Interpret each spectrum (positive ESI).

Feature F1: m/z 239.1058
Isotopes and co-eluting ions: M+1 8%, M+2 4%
223.096: 248; 154.033: 231 "C7H8NOS+ (CH11NO3 lost)"; 135.074: 213; 131.118: 999 "C6H15N2O+ (C2H4O3S lost)"; 112.100: 276; 88.076: 626 "C4H10NO+ (C4H9NO3S lost)"; 84.081: 285 "C5H10N+ (C3H9NO4S lost)"; 70.065: 597 "C4H8N+ (C4H11NO4S lost)"
Result: [M+H]+ of C8H18N2O4S, probably 4-(2-Hydroxyethyl)-1-piperazineethanesulfonic acid, O=S(=O)(O)CCN1CCN(CCO)CC1. Class: Diazinanes. Estimated probability 0.79. It comes off at 572 s. CE 50.
Ranked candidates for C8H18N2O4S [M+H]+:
0.79 4-(2-Hydroxyethyl)-1-piperazineethanesulfonic acid, O=S(=O)(O)CCN1CCN(CCO)CC1
0.21 other

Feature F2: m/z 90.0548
90.055: 223 "C3H8NO2+ (precursor)"; 72.081: 585; 72.044: 133 "C3H6NO+ (H2O lost)"; 44.049: 999 "C2H6N+ (CH2O2 lost)"
Result: Ion C3H8NO2+, likely [M+H]+ of C3H7NO2; structure open. Estimated probability 0.85. It comes off at 573 s. CE 50.
Ranked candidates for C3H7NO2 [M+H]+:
0.30 beta-Alanine, NCCC(=O)O
0.06 1-aminoprop-2-ene-1,1-diol, C=CC(N)(O)O
0.05 1-amino-1-hydroxypropan-2-one, CC(=O)C(N)O
0.59 other

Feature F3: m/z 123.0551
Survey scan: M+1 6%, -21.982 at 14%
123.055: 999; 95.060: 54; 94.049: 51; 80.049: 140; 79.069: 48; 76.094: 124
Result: Ion C6H7N2O+, likely [M+H]+ of C6H6N2O; structure open. It comes off at 573 s. CE 50.

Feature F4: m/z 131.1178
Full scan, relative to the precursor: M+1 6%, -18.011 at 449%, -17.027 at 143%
131.118: 999 "C6H15N2O+ (precursor)"; 88.076: 177 "C4H10NO+ (C2H5N lost)"; 44.050: 101 "C2H6N+ (C4H9NO lost)"
Result: Ion C6H15N2O+, likely [M+H]+ of C6H14N2O; structure open. A better scan would help confirm this. Estimated probability 0.82. It comes off at 573 s. CE 50.

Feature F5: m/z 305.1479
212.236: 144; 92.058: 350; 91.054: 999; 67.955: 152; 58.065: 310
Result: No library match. Formula: undetermined. Low-mass fragments fit 91.054 C7H7+, 58.065 C3H8N+. Possible markers: 91.054 (benzyl or tropylium). The spectrum may be mixed. It comes off at 573 s. CE 50.

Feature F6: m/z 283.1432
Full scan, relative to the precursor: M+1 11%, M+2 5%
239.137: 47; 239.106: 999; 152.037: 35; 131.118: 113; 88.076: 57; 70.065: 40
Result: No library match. Candidate ion formulas, none certain: C17H19N2O2+ 0.44. Low-mass fragments fit 88.076 C4H10NO+. It comes off at 574 s. CE 50.

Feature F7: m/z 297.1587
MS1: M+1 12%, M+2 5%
239.106: 129 "C16H15O2+ (C2H6N2 lost)"; 236.005: 38; 195.976: 46; 132.821: 40; 59.060: 999 "C2H7N2+"
Result: Ion formula probably C18H21N2O2+. A better scan would help confirm this. Estimated probability 0.72. It comes off at 574 s. CE 50.

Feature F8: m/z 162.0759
130.030: 372; 103.039: 999 "C4H7O3+ (C2H5NO lost)"; 85.029: 469 "C4H5O2+ (C2H7NO2 lost)"; 60.081: 444 "C3H10N+ (C3H2O4 lost)"
Result: Ion C6H12NO4+, likely [M+H]+ of C6H11NO4; structure open. Estimated probability 0.75. The spectrum may be mixed. It comes off at 574 s. CE 50.

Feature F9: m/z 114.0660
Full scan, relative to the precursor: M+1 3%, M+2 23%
114.066: 999 "C4H8N3O+ (precursor)"; 86.071: 84 "C3H8N3+ (CO lost)"; 72.081: 117; 58.065: 30; 44.049: 946 "C2H6N+ (C2H2N2O lost)"
Result: [M+H]+ of C4H7N3O, probably Creatinine, CN1CC(=O)NC1=N. Class: Carboxylic acids and derivatives. Estimated probability 0.87. It comes off at 575 s. CE 50.
Ranked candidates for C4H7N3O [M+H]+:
0.87 Creatinine, CN1CC(=O)NC1=N
0.13 other

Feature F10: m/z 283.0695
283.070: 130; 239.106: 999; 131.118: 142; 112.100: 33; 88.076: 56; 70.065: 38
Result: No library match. Formula: undetermined. Low-mass fragments fit 131.118 C6H15N2O+, 88.076 C4H10NO+. The spectrum may be mixed. It comes off at 575 s. CE 50.

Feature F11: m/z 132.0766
132.077: 321 "C4H10N3O2+ (precursor)"; 90.055: 477 "C3H8NO2+ (CH2N2 lost)"; 86.096: 999; 86.060: 97; 69.070: 68; 68.050: 35; 44.049: 536 "C2H6N+ (C2H4N2O2 lost)"; 43.029: 41
Result: [M+H]+ of C4H9N3O2, probably Creatine, CN(CC(=O)O)C(=N)N. Class: Carboxylic acids and derivatives. Estimated probability 0.84. The spectrum may be mixed. It comes off at 575 s. CE 50.
Ranked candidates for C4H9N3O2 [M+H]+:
0.84 Creatine, CN(CC(=O)O)C(=N)N
0.16 other

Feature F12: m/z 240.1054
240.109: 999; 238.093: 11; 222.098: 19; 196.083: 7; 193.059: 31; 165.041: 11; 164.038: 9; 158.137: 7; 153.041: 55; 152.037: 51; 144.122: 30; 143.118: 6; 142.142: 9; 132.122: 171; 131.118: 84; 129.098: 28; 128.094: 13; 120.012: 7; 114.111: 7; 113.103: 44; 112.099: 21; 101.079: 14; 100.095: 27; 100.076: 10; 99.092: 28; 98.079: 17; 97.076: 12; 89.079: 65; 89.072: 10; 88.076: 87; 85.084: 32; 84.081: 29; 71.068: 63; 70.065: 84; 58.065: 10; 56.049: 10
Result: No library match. Formula: undetermined. Low-mass fragments fit 100.076 C5H10NO+, 88.076 C4H10NO+, 84.081 C5H10N+, 70.065 C4H8N+, 58.065 C3H8N+, 56.049 C3H6N+. Possible markers: 84.081 (lysine or pipecolate immonium), 70.065 (proline immonium). The spectrum may be mixed. It comes off at 575 s. CE 50.

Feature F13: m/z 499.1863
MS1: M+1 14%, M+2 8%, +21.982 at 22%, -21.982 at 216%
261.088: 999; 157.133: 51 "C8H17N2O+"
Result: Ion formula probably C16H36N4NaO8S2+. Estimated probability 0.87. It comes off at 575 s. CE 50.

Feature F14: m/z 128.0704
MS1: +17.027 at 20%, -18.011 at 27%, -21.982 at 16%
128.071: 999 "C6H10NO2+ (precursor)"; 82.065: 934 "C5H8N+ (CH2O2 lost)"; 64.941: 125; 60.050: 137
Result: Ion C6H10NO2+, likely [M+H]+ of C6H9NO2; structure open. Estimated probability 0.80. It comes off at 575 s. CE 50.
Ranked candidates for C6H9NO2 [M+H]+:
0.09 4-Methylene-proline, C=C1CNC(C(=O)O)C1
0.05 2,3,4,5-tetrahydropyridine-2-carboxylic acid, O=C(O)C1CCCC=N1
0.86 other

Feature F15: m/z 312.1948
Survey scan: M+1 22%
239.105: 613; 173.167: 124; 124.100: 127; 74.096: 999 "C4H12N+"
Result: Ion formula probably C20H26NO2+. A better scan would help confirm this. Estimated probability 0.88. It comes off at 576 s. CE 50.
Ranked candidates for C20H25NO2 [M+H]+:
0.12 4-(diethylamino)-2,2-diphenylbutanoic acid, CCN(CC)CCC(C(=O)O)(c1ccccc1)c1ccccc1
0.88 other

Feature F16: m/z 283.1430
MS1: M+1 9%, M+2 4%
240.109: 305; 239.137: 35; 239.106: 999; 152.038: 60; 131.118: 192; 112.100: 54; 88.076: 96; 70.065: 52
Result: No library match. Formula: undetermined. Low-mass fragments fit 131.118 C6H15N2O+, 88.076 C4H10NO+, 70.065 C4H8N+. It comes off at 576 s. CE 50.

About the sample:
Organism: Homo sapiens (uninfected)
Instrument: Thermo Orbitrap Exploris 240
This injection: health: uninfected; time: 12 h; dose: 41 µM; material: red blood cells; chromatography: HILIC; Atlantis Premier BEH Z-HILIC (100 x 2.1mm, 1.7um)
Title: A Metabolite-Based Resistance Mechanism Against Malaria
